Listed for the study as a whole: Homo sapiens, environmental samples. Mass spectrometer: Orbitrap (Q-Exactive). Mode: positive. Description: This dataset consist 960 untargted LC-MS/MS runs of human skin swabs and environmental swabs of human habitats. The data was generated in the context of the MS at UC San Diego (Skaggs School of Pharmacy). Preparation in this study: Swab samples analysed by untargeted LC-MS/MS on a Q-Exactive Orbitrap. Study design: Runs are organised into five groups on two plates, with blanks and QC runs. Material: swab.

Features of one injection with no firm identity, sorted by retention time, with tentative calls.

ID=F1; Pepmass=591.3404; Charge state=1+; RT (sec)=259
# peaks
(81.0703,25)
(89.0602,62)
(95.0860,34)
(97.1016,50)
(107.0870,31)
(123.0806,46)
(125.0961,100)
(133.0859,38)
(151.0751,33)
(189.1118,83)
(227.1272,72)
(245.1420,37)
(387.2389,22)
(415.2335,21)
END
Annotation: By mass alone: 125.0961 C8H13O+, 123.0806 C8H11O+, 97.1016 C7H13+, 95.0860 C7H11+, 89.0602 C4H9O2+, 81.0703 C6H9+. Often a marker: 89.0602 (polyethylene glycol unit); isomers are possible.

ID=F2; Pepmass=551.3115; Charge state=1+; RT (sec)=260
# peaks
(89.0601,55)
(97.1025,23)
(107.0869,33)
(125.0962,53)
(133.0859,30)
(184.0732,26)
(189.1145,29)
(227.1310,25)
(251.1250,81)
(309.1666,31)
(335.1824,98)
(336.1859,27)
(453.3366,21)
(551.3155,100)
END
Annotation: Neutral losses: H3PO4 to 453.3366. By mass alone: 125.0962 C8H13O+, 89.0601 C4H9O2+. Often a marker: 89.0601 (polyethylene glycol unit); isomers are possible.

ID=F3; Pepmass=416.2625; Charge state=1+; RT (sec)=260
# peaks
(97.1015,45) [C7H13+]
(99.0443,66) [C5H7O2+]
(107.0857,28) [C8H11+]
(109.1013,69) [C8H13+]
(125.0961,87) [C8H13O+]
(133.1010,31)
(167.0701,47) [C9H11O3+]
(189.1118,71) [C9H17O4+]
(193.1222,36) [C12H17O2+]
(211.1324,62) [C12H19O3+]
(227.1272,100) [C12H19O4+ loss of C9H19NO3]
(229.1430,51) [C12H21O4+ loss of C9H17NO3]
(245.1376,57) [C12H21O5+ loss of C9H17NO2]
(399.2377,79) [C21H35O7+ loss of NH3]
END
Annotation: Ion C21H38NO7+, likely [M+NH4]+ of C21H34O7; structure open.

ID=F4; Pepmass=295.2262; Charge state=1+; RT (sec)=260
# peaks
(81.0704,34) [C6H9+]
(93.0702,31) [C7H9+]
(95.0859,41) [C7H11+]
(99.0807,24) [C6H11O+ loss of C12H20O2]
(107.0857,35) [C8H11+ loss of C10H20O3]
(109.1014,31) [C8H13+ loss of C10H18O3]
(121.1012,33) [C9H13+ loss of C9H18O3]
(125.0960,25) [C8H13O+ loss of C10H18O2]
(135.1167,24) [C10H15+ loss of C8H16O3]
(137.0959,21) [C9H13O+ loss of C9H18O2]
(171.1376,45) [C10H19O2+ loss of C8H12O]
(177.1634,28) [C13H21+ loss of C5H10O3]
(211.0750,100)
(277.2154,58) [C18H29O2+ loss of H2O]
END
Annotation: Ion C18H31O3+, likely [M+H]+ of C18H30O3; structure open.

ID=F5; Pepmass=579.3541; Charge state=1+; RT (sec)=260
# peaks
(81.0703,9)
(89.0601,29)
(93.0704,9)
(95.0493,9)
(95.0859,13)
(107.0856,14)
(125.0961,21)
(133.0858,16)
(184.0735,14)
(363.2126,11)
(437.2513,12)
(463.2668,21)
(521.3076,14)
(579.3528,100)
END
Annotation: By mass alone: 125.0961 C8H13O+, 107.0856 C8H11+, 95.0859 C7H11+, 95.0493 C6H7O+, 93.0704 C7H9+, 89.0601 C4H9O2+, 81.0703 C6H9+. Often a marker: 89.0601 (polyethylene glycol unit); isomers are possible.

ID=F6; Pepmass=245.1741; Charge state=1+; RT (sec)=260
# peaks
(81.0704,32) [C6H9+ loss of C7H16O4]
(83.0861,35) [C6H11+ loss of C7H14O4]
(93.0702,18) [C7H9+ loss of C6H16O4]
(95.0859,26) [C7H11+ loss of C6H14O4]
(97.0651,14) [C6H9O+ loss of C7H16O3]
(97.1015,58) [C7H13+ loss of C6H12O4]
(107.0857,37) [C8H11+ loss of C5H14O4]
(121.1012,20) [C9H13+ loss of C4H12O4]
(124.0870,100)
(125.0961,56) [C8H13O+ loss of C5H12O3]
(163.1478,47) [C12H19+ loss of CH6O4]
(173.1322,22) [C13H17+ loss of H8O4]
(181.1586,25) [C12H21O+ loss of CH2O2 + H2O]
(189.1119,38) [C9H17O4+ loss of C4H8]
END
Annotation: Tentatively Brassylic acid, O=C(O)CCCCCCCCCCCC(=O)O or a related isomer (C13H24O4, [M+H]+). Likely class: Fatty Acyls.
Structure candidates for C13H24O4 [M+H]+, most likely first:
- 0.51 Brassylic acid, O=C(O)CCCCCCCCCCCC(=O)O
- 0.49 other

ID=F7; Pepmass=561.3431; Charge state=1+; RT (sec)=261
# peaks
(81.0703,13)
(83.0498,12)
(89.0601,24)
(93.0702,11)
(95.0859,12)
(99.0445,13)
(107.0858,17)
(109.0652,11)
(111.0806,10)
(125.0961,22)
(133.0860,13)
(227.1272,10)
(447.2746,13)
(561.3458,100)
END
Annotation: By mass alone: 125.0961 C8H13O+, 111.0806 C7H11O+, 109.0652 C7H9O+, 107.0858 C8H11+, 99.0445 C5H7O2+, 95.0859 C7H11+, 93.0702 C7H9+, 89.0601 C4H9O2+, 83.0498 C5H7O+, 81.0703 C6H9+. Often a marker: 89.0601 (polyethylene glycol unit); isomers are possible. Candidate ion formulas, none certain: C32H49O8+ 0.42.

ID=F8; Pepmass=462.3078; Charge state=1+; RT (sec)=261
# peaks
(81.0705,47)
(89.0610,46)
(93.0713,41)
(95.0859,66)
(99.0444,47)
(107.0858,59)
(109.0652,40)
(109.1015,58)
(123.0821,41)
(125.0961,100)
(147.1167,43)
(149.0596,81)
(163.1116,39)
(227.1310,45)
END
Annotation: By mass alone: 163.1116 C11H15O+, 147.1167 C11H15+, 125.0961 C8H13O+, 109.1015 C8H13+, 109.0652 C7H9O+, 107.0858 C8H11+, 99.0444 C5H7O2+, 95.0859 C7H11+, 81.0705 C6H9+.

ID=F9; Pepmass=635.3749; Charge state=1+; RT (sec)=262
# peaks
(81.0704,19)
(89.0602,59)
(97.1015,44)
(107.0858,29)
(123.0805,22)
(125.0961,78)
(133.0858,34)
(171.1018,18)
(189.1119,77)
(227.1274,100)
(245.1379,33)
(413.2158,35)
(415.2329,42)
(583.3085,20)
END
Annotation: By mass alone: 171.1018 C9H15O3+, 125.0961 C8H13O+, 123.0805 C8H11O+, 107.0858 C8H11+, 97.1015 C7H13+, 89.0602 C4H9O2+, 81.0704 C6H9+. Often a marker: 89.0602 (polyethylene glycol unit); isomers are possible. Candidate ion formulas, none certain: C30H55N2O12+ 0.12.

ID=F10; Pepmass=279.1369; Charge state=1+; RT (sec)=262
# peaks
(81.0704,9) [C6H9+ loss of C13H10O2]
(91.0546,11) [C7H7+ loss of C12H12O2]
(103.0545,14) [C8H7+ loss of C11H12O2]
(105.0702,9) [C8H9+ loss of C11H10O2]
(107.0494,34) [C7H7O+ loss of C12H12O]
(117.0700,16) [C9H9+ loss of C10H10O2]
(131.0491,100) [C9H7O+ loss of C10H12O]
(132.0573,68) [C9H8O+•]
(133.0656,17) [C9H9O+ loss of C10H10O]
(149.0233,9)
(211.0752,9) [C14H11O2+ loss of C5H8]
(225.0905,13) [C15H13O2+ loss of C4H6]
(237.0906,36) [C16H13O2+ loss of C3H6]
(279.1365,88) [C19H19O2+ precursor]
END
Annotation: Best ion formula, uncertain: C19H19O2+.

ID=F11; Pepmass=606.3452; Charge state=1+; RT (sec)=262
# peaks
(83.0861,30) [C6H11+]
(89.0601,47) [C4H9O2+]
(97.0652,50) [C6H9O+]
(97.1015,54) [C7H13+]
(107.0857,28) [C8H11+]
(125.0961,94) [C8H13O+]
(133.0860,32)
(139.0752,62) [C8H11O2+]
(167.0701,30) [C9H11O3+]
(189.1120,94) [C9H17O4+]
(227.1272,100) [C12H19O4+]
(245.1377,36) [C12H21O5+]
(415.2320,86) [C21H35O8+ loss of C8H17NO4]
(416.2349,29)
END
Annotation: Best ion formula, uncertain: C29H52NO12+.

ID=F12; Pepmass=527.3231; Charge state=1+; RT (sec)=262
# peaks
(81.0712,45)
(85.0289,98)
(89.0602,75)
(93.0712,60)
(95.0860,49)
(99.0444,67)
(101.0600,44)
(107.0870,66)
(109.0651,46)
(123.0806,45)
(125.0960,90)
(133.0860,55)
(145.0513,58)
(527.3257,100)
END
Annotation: By mass alone: 125.0960 C8H13O+, 123.0806 C8H11O+, 109.0651 C7H9O+, 101.0600 C5H9O2+, 99.0444 C5H7O2+, 95.0860 C7H11+, 89.0602 C4H9O2+, 85.0289 C4H5O2+. Often a marker: 89.0602 (polyethylene glycol unit); isomers are possible.

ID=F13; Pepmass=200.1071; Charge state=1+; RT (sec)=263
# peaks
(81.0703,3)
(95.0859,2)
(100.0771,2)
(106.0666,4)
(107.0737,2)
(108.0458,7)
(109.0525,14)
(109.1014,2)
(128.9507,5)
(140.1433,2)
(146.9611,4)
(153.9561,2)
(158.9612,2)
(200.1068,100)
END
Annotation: The ion is C13H14NO+. A better scan would help confirm this.

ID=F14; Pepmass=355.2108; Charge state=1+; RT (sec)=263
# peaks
(81.0704,7) [C6H9+]
(93.0702,8) [C7H9+]
(95.0858,8) [C7H11+]
(97.1015,8) [C7H13+]
(107.0858,78) [C8H11+]
(108.0890,7)
(109.1015,6) [C8H13+]
(121.1012,14) [C9H13+]
(125.0962,14) [C8H13O+]
(149.0959,13) [C10H13O+]
(167.1064,100) [C10H15O2+ loss of C9H16O4]
(168.1099,14)
(189.1118,15) [C9H17O4+ loss of C10H14O2]
(355.2075,6) [C19H31O6+ precursor]
END
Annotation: Ion C19H31O6+, likely [M+H]+ of C19H30O6; structure open.

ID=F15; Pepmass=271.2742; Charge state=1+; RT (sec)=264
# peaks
(81.0704,2)
(83.0860,2)
(95.0859,3)
(109.1014,3)
(133.1011,2)
(183.1739,3)
(208.2059,1)
(240.2318,100) [C15H30NO+ loss of CH5N]
(241.2351,21)
(242.2381,1)
(254.2111,7)
(254.2474,14) [C16H32NO+ loss of NH3]
(255.2510,3)
(271.2738,39) [C16H35N2O+ precursor]
END
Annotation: Tentatively N-[3-(methylamino)propyl]dodecanamide, CCCCCCCCCCCC(=O)NCCCNC or a related isomer (C16H34N2O, [M+H]+).
Structure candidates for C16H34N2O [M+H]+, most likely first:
- 0.65 N-[3-(methylamino)propyl]dodecanamide, CCCCCCCCCCCC(=O)NCCCNC
- 0.35 other
